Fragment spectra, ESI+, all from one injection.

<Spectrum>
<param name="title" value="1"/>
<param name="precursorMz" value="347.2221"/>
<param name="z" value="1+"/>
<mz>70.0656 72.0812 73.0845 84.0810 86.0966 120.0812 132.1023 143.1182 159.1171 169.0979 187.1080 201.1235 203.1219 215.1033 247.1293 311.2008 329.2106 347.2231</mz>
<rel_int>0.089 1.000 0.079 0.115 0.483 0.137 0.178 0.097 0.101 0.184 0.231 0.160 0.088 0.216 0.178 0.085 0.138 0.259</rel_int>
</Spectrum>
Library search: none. No confident formula. Small ions: 159.1171 C12H15+, 143.1182 C7H15N2O+, 132.1023 C6H14NO2+, 120.0812 C8H10N+, 86.0966 C5H12N+, 84.0810 C5H10N+, 72.0812 C4H10N+, 70.0656 C4H8N+. Commonly read as 86.0966 (leucine or isoleucine immonium), though other structures fit. RT = 2.3 min

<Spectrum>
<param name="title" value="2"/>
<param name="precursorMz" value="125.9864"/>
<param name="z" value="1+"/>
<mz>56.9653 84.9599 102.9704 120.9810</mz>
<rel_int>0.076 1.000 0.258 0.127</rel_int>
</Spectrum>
Reads as calcium adduct ion (CaC3H4NO2+). RT = 2.3 min

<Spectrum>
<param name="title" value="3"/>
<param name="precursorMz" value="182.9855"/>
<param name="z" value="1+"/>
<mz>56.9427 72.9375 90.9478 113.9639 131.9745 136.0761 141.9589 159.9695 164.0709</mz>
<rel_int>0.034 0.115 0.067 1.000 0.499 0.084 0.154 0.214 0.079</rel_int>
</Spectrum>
Reads as inorganic or metal-containing ion. RT = 2.3 min

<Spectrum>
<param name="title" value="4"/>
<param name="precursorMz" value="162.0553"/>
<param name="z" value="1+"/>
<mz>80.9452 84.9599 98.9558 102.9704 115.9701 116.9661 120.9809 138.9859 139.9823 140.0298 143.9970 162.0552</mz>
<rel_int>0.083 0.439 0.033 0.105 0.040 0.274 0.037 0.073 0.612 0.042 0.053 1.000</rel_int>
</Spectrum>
Reads as magnesium adduct ion (MgC3H12N3OS+). RT = 2.3 min

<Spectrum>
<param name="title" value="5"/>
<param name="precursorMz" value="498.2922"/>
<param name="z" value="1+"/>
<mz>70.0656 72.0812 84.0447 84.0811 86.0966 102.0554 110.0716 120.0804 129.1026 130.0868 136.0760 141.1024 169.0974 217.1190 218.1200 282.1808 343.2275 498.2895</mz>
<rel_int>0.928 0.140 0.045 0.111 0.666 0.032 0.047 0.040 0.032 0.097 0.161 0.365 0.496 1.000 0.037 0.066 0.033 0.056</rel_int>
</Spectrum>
Likely formula C23H39N5O7 ([M+H]+, ion C23H40N5O7+). Likely class: Polypeptides. RT = 2.3 min.
Peaks:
- 498.2895 = precursor
- 282.1808 = C14H24N3O3+
- 217.1190 = C9H17N2O4+
- 169.0974 = C8H13N2O2+
- 141.1024 = C7H13N2O+
- 136.0760 = C8H10NO+
- 130.0868 = C6H12NO2+
- 110.0716 = C5H8N3+
- 86.0966 = C5H12N+
- 84.0811 = C5H10N+
- 84.0447 = C4H6NO+
- 72.0812 = C4H10N+
- 70.0656 = C4H8N+

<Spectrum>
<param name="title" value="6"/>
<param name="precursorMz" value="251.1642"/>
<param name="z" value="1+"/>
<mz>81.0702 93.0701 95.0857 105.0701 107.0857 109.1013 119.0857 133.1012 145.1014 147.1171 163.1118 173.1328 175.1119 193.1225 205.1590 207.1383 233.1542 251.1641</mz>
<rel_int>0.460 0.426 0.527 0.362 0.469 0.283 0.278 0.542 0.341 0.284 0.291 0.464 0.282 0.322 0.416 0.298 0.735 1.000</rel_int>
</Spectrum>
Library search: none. No confident formula. Mass differences fit H2O to 233.1542, CH2O2 to 205.1590. Small ions: 173.1328 C13H17+, 147.1171 C11H15+, 145.1014 C11H13+, 133.1012 C10H13+, 119.0857 C9H11+, 109.1013 C8H13+, 107.0857 C8H11+, 105.0701 C8H9+, 95.0857 C7H11+, 93.0701 C7H9+, 81.0702 C6H9+. RT = 2.3 min

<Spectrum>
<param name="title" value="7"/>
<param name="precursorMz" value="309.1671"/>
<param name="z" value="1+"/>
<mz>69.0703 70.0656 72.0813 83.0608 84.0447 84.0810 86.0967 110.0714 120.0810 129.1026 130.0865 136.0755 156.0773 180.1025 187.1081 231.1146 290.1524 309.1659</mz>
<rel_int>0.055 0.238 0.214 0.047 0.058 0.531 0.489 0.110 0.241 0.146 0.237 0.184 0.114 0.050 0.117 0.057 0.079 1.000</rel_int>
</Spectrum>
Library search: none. Candidate ion formulas, none certain: C13H21N6O3+ (score 0.72, explains 90%); C12H25N2O7+ (score 0.09, explains 78%). If right, neutral C13H20N6O3, [M+H]+. If C13H21N6O3+: fragments: 187.1081 C8H15N2O3+, 180.1025 C10H14NO2+, 156.0773 C6H10N3O2+, 136.0755 C8H10NO+, 130.0865 C6H12NO2+, 129.1026 C6H13N2O+, 120.0810 C8H10N+, 110.0714 C5H8N3+, 86.0967 C5H12N+, 84.0810 C5H10N+, 84.0447 C4H6NO+, 83.0608 C4H7N2+, 72.0813 C4H10N+, 70.0656 C4H8N+, 69.0703 C5H9+. RT = 2.3 min

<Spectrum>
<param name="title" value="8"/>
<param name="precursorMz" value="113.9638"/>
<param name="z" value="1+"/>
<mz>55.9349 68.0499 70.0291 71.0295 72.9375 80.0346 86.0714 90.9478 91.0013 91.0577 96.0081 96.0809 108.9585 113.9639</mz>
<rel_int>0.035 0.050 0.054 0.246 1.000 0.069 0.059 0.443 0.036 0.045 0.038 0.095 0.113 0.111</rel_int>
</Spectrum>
Reads as iron adduct ion (FeC2H4NO+). RT = 2.4 min

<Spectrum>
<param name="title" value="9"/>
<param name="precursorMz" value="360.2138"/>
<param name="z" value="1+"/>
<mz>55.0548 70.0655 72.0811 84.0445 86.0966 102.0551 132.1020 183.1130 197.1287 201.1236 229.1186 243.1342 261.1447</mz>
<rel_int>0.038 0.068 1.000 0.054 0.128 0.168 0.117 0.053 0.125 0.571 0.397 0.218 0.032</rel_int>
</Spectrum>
Likely formula C16H29N3O6 ([M+H]+, ion C16H30N3O6+). RT = 2.4 min.
Possible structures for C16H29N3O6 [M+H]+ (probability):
- Val-Glu-Ile, CCC(C)C(NC(=O)C(CCC(=O)O)NC(=O)C(N)C(C)C)C(=O)O 7%
- Glu-Val-Ile, CCC(C)C(NC(=O)C(NC(=O)C(N)CCC(=O)O)C(C)C)C(=O)O 3%
- other 90%
Peaks:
- 243.1342 = C11H19N2O4+
- 229.1186 = C10H17N2O4+
- 201.1236 = C9H17N2O3+
- 197.1287 = C10H17N2O2+
- 183.1130 = C9H15N2O2+
- 132.1020 = C6H14NO2+
- 102.0551 = C4H8NO2+
- 86.0966 = C5H12N+
- 84.0445 = C4H6NO+
- 72.0811 = C4H10N+
- 70.0655 = C4H8N+

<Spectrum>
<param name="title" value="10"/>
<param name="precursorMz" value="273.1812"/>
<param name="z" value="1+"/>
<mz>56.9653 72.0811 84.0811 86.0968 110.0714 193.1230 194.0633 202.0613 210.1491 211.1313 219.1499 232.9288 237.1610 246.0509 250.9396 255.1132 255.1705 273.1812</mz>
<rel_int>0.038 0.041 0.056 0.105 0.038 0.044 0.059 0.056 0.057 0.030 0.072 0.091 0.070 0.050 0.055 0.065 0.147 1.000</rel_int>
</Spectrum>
Tentative composition C13H25N2O4+. A better scan would help confirm this. RT = 2.4 min.
Peaks:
- 273.1812 = precursor
- 255.1705 = C13H23N2O3+
- 237.1610 = C13H21N2O2+
- 219.1499 = C13H19N2O+
- 210.1491 = C12H20NO2+
- 193.1230 = C12H17O2+
- 86.0968 = C5H12N+
- 84.0811 = C5H10N+
- 72.0811 = C4H10N+

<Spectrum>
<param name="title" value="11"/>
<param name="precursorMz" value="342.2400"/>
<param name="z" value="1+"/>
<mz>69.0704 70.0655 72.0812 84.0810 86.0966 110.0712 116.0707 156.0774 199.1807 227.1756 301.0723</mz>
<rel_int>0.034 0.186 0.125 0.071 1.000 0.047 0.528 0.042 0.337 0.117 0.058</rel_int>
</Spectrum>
[M+H]+ of C17H31N3O4; a weak lead is Ile-Ile-Pro, CCC(C)C(N)C(=O)NC(C(=O)N1CCCC1C(=O)O)C(C)CC or something close to it. Likely class: Carboxylic acids and derivatives. RT = 2.4 min.
Possible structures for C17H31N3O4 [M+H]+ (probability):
- Ile-Ile-Pro, CCC(C)C(N)C(=O)NC(C(=O)N1CCCC1C(=O)O)C(C)CC 25%
- Ile-Leu-Pro, CCC(C)C(N)C(=O)NC(CC(C)C)C(=O)N1CCCC1C(=O)O 8%
- Leu-Ile-Pro, CCC(C)C(NC(=O)C(N)CC(C)C)C(=O)N1CCCC1C(=O)O 5%
- Leu-Leu-Pro, CC(C)CC(N)C(=O)NC(CC(C)C)C(=O)N1CCCC1C(=O)O 5%
- other 57%
Peaks:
- 227.1756 = C12H23N2O2+
- 199.1807 = C11H23N2O+
- 156.0774 = C6H10N3O2+
- 116.0707 = C5H10NO2+
- 110.0712 = C5H8N3+
- 86.0966 = C5H12N+
- 84.0810 = C5H10N+
- 72.0812 = C4H10N+
- 70.0655 = C4H8N+

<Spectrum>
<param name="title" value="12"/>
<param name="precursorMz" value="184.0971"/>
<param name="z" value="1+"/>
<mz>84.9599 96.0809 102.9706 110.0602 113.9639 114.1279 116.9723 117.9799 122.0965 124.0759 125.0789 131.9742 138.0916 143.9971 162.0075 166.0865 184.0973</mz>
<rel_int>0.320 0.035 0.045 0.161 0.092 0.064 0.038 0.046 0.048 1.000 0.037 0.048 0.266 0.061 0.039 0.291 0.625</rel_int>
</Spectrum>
Tentative composition C9H14NO3+. Likely class: Carboxylic acids and derivatives. A better scan would help confirm this. RT = 2.4 min.
Possible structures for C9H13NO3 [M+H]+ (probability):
- O=C(O)CNC(=O)C=C1CCCC1 (in silico) 6%
- 3,4,5,6-Tetrahydrohippurate, O=C(O)CNC(=O)C1=CCCCC1 4%
- other 90%
Peaks:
- 184.0973 = precursor
- 166.0865 = C9H12NO2+
- 138.0916 = C8H12NO+
- 124.0759 = C7H10NO+
- 122.0965 = C8H12N+
- 110.0602 = C6H8NO+

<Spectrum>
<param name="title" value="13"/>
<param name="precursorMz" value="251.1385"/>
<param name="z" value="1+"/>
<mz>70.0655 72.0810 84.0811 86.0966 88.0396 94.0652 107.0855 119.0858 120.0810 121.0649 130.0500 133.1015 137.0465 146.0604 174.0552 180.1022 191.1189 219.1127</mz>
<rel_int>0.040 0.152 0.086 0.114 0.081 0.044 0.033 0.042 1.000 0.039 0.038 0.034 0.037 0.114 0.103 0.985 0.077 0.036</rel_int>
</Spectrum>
[M+H]+ of C13H18N2O3; a weak lead is COC(=O)C(Cc1ccccc1)NC(=O)C(C)N or something close to it. Likely class: Carboxylic acids and derivatives. RT = 2.4 min.
Possible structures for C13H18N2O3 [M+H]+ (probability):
- COC(=O)C(Cc1ccccc1)NC(=O)C(C)N 59%
- other 41%
Peaks:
- 191.1189 = C11H15N2O+
- 180.1022 = C10H14NO2+
- 174.0552 = C10H8NO2+
- 146.0604 = C9H8NO+
- 120.0810 = C8H10N+
- 119.0858 = C9H11+
- 94.0652 = C6H8N+
- 88.0396 = C3H6NO2+
- 86.0966 = C5H12N+
- 84.0811 = C5H10N+
- 72.0810 = C4H10N+
- 70.0655 = C4H8N+

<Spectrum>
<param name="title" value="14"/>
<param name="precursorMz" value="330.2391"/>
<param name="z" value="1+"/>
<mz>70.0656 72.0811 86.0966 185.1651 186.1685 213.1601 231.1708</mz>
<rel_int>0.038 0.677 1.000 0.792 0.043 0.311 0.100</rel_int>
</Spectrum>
Likely formula C16H31N3O4 ([M+H]+, ion C16H32N3O4+). Likely class: Polypeptides. RT = 2.4 min.
Possible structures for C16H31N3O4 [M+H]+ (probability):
- Leu-Val-Val, CC(C)CC(N)C(=O)NC(C(=O)NC(C(=O)O)C(C)C)C(C)C 11%
- Ile-Val-Val, CCC(C)C(N)C(=O)NC(C(=O)NC(C(=O)O)C(C)C)C(C)C 5%
- Val-Ile-Val, CCC(C)C(NC(=O)C(N)C(C)C)C(=O)NC(C(=O)O)C(C)C 5%
- Val-Leu-Val, CC(C)CC(NC(=O)C(N)C(C)C)C(=O)NC(C(=O)O)C(C)C 3%
- other 76%
Peaks:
- 231.1708 = C11H23N2O3+
- 213.1601 = C11H21N2O2+
- 185.1651 = C10H21N2O+
- 86.0966 = C5H12N+
- 72.0811 = C4H10N+

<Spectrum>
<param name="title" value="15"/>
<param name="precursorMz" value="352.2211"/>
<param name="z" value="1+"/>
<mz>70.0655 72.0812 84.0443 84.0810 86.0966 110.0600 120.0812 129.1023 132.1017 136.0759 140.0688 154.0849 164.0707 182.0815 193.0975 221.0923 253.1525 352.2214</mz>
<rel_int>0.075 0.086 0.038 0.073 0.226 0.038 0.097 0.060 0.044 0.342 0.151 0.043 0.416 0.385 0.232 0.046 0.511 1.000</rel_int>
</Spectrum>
Likely formula C16H31N3O4 ([M+Na]+, ion C16H31N3NaO4+). RT = 2.4 min.
Peaks:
- 352.2214 = precursor
- 253.1525 = C11H22N2NaO3+
- 193.0975 = C10H13N2O2+
- 182.0815 = C9H12NO3+
- 164.0707 = C9H10NO2+
- 154.0849 = C6H13NNaO2+
- 140.0688 = C5H11NNaO2+
- 136.0759 = C8H10NO+
- 132.1017 = C6H14NO2+
- 129.1023 = C6H13N2O+
- 120.0812 = C8H10N+
- 110.0600 = C6H8NO+
- 86.0966 = C5H12N+
- 84.0810 = C5H10N+
- 84.0443 = C4H6NO+
- 72.0812 = C4H10N+
- 70.0655 = C4H8N+

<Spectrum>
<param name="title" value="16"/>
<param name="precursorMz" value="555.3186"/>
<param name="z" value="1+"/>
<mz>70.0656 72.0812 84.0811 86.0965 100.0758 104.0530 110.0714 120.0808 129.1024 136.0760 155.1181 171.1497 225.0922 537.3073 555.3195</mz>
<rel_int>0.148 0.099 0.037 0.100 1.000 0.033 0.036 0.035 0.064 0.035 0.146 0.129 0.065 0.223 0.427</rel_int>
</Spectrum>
Likely formula C30H42N4O6 ([M+H]+, ion C30H43N4O6+). A better scan would help confirm this. RT = 2.4 min.
Peaks:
- 555.3195 = precursor
- 537.3073 = C30H41N4O5+
- 225.0922 = C15H13O2+
- 171.1497 = C9H19N2O+
- 155.1181 = C8H15N2O+
- 129.1024 = C6H13N2O+
- 100.0758 = C5H10NO+
- 86.0965 = C5H12N+
- 72.0812 = C4H10N+
- 70.0656 = C4H8N+

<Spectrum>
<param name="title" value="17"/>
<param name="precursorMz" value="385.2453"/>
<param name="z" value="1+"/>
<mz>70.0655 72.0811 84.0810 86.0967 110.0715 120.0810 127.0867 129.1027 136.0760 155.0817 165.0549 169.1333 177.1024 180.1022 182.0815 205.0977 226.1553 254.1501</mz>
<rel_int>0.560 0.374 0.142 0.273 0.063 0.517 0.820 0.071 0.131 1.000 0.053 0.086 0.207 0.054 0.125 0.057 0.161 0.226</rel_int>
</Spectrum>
Likely formula C18H32N4O5 ([M+H]+, ion C18H33N4O5+). Likely class: Polypeptides. A better scan would help confirm this. RT = 2.5 min.
Possible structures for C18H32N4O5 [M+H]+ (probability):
- CCC(C)C(NC(=O)C1CCCN1C(=O)CN)C(=O)NC(C(=O)O)C(C)C (in silico) 11%
- CC(C)CC(NC(=O)C1CCCN1C(=O)CN)C(=O)NC(C(=O)O)C(C)C (in silico) 3%
- other 86%
Peaks:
- 254.1501 = C12H20N3O3+
- 226.1553 = C11H20N3O2+
- 205.0977 = C11H13N2O2+
- 182.0815 = C9H12NO3+
- 180.1022 = C10H14NO2+
- 177.1024 = C10H13N2O+
- 169.1333 = C9H17N2O+
- 165.0549 = C9H9O3+
- 155.0817 = C7H11N2O2+
- 136.0760 = C8H10NO+
- 129.1027 = C6H13N2O+
- 127.0867 = C6H11N2O+
- 120.0810 = C8H10N+
- 110.0715 = C5H8N3+
- 86.0967 = C5H12N+
- 84.0810 = C5H10N+
- 72.0811 = C4H10N+
- 70.0655 = C4H8N+

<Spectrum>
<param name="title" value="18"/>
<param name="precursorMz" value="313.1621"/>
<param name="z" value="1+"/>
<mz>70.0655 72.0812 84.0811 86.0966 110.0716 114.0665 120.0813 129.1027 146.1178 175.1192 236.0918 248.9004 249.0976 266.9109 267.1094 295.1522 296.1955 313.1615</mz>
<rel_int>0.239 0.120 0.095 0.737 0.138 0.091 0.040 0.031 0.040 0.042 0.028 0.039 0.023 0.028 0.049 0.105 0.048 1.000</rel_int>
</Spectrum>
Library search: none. No confident formula. Mass differences fit H2O to 295.1522. Small ions: 146.1178 C7H16NO2+, 120.0813 C8H10N+, 86.0966 C5H12N+, 84.0811 C5H10N+, 72.0812 C4H10N+, 70.0655 C4H8N+. Commonly read as 86.0966 (leucine or isoleucine immonium), 70.0655 (proline immonium), though other structures fit. RT = 2.5 min

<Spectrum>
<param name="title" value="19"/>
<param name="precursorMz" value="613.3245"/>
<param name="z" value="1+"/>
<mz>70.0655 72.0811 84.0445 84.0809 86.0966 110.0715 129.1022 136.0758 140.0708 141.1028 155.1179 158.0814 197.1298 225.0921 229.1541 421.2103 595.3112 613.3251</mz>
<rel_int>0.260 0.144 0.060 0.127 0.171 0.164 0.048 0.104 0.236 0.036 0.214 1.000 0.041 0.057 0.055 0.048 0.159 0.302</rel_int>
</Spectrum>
Tentative composition C30H50N2O9P+. This ion alone may not settle the call. RT = 2.5 min.
Peaks:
- 613.3251 = precursor
- 421.2103 = C18H34N2O7P+
- 229.1541 = C11H21N2O3+
- 225.0921 = C15H13O2+
- 197.1298 = C8H22O3P+
- 158.0814 = C7H12NO3+
- 155.1179 = C8H15N2O+
- 140.0708 = C7H10NO2+
- 136.0758 = C8H10NO+
- 129.1022 = C6H13N2O+
- 86.0966 = C5H12N+
- 84.0809 = C5H10N+
- 84.0445 = C4H6NO+
- 72.0811 = C4H10N+
- 70.0655 = C4H8N+

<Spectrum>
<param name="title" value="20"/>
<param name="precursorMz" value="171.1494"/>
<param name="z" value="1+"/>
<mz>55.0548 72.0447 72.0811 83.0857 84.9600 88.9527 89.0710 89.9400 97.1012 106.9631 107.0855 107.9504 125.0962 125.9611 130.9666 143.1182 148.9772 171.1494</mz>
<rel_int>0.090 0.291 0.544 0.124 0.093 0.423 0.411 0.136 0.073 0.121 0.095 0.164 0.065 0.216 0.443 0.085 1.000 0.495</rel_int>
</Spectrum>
The ion is C9H19N2O+. A better scan would help confirm this. Much of the strong signal is not assigned to this ion. RT = 2.5 min

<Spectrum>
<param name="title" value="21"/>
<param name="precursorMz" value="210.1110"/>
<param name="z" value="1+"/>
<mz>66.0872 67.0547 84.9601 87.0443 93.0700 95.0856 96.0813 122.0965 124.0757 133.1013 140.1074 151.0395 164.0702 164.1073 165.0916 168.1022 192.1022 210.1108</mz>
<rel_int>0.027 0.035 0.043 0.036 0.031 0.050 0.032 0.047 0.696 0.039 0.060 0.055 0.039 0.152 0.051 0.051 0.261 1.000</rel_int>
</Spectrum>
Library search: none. No confident formula. Small ions: 164.1073 C10H14NO+, 140.1074 C8H14NO+, 133.1013 C10H13+, 122.0965 C8H12N+, 95.0856 C7H11+, 87.0443 C4H7O2+, 67.0547 C5H7+. RT = 2.5 min

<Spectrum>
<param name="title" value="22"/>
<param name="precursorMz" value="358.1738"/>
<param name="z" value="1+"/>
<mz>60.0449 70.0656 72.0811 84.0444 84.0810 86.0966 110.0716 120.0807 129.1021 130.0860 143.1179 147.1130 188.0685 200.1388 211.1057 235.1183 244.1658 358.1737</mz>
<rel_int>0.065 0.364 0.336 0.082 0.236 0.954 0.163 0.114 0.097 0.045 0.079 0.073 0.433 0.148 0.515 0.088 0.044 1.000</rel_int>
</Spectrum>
Tentative composition C17H25N3NaO4+. RT = 2.5 min.
Peaks:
- 358.1737 = precursor
- 244.1658 = C11H22N3O3+
- 211.1057 = C8H16N2NaO3+
- 200.1388 = C9H18N3O2+
- 188.0685 = C9H11NNaO2+
- 147.1130 = C6H15N2O2+
- 143.1179 = C7H15N2O+
- 130.0860 = C6H12NO2+
- 129.1021 = C6H13N2O+
- 120.0807 = C8H10N+
- 110.0716 = C5H8N3+
- 86.0966 = C5H12N+
- 84.0810 = C5H10N+
- 84.0444 = C4H6NO+
- 72.0811 = C4H10N+
- 70.0656 = C4H8N+
- 60.0449 = C2H6NO+

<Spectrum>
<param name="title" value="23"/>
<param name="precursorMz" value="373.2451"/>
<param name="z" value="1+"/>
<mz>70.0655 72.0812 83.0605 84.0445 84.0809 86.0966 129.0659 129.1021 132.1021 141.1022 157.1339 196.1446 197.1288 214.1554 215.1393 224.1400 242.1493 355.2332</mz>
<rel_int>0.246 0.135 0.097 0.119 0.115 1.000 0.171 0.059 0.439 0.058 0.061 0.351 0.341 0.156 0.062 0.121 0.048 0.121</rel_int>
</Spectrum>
[M+H]+ of C17H32N4O5; a weak lead is Gln-Leu-Ile, CCC(C)C(NC(=O)C(CC(C)C)NC(=O)C(N)CCC(N)=O)C(=O)O or something close to it. RT = 2.5 min.
Possible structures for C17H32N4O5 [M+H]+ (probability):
- Gln-Ile-Leu, CCC(C)C(NC(=O)C(N)CCC(N)=O)C(=O)NC(CC(C)C)C(=O)O 8%
- Gln-Leu-Ile, CCC(C)C(NC(=O)C(CC(C)C)NC(=O)C(N)CCC(N)=O)C(=O)O 5%
- Gln-Leu-Leu, CC(C)CC(NC(=O)C(CC(C)C)NC(=O)C(N)CCC(N)=O)C(=O)O 5%
- other 82%
Peaks:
- 355.2332 = C17H31N4O4+
- 242.1493 = C11H20N3O3+
- 224.1400 = C11H18N3O2+
- 215.1393 = C10H19N2O3+
- 214.1554 = C10H20N3O2+
- 197.1288 = C10H17N2O2+
- 196.1446 = C10H18N3O+
- 157.1339 = C8H17N2O+
- 141.1022 = C7H13N2O+
- 132.1021 = C6H14NO2+
- 129.1021 = C6H13N2O+
- 129.0659 = C5H9N2O2+
- 86.0966 = C5H12N+
- 84.0809 = C5H10N+
- 84.0445 = C4H6NO+
- 83.0605 = C4H7N2+
- 72.0812 = C4H10N+
- 70.0655 = C4H8N+

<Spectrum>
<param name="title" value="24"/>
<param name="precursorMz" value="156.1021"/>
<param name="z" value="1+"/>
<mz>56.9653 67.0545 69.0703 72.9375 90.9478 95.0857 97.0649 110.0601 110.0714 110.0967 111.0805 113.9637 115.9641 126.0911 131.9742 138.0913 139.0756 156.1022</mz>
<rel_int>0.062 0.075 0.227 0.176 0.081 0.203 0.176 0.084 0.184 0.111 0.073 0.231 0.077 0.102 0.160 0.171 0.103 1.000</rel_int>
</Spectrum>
Likely formula C8H13NO2 ([M+H]+, ion C8H14NO2+). RT = 2.5 min.
Peaks:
- 156.1022 = precursor
- 139.0756 = C8H11O2+
- 138.0913 = C8H12NO+
- 126.0911 = C7H12NO+
- 111.0805 = C7H11O+
- 110.0967 = C7H12N+
- 110.0601 = C6H8NO+
- 97.0649 = C6H9O+
- 95.0857 = C7H11+
- 69.0703 = C5H9+
- 67.0545 = C5H7+

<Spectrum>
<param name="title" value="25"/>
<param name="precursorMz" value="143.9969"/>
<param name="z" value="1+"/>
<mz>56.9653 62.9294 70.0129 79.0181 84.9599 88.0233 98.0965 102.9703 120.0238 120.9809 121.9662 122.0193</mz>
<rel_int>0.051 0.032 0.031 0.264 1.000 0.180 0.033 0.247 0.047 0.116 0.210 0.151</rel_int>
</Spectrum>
Reads as inorganic or metal-containing ion. RT = 2.6 min
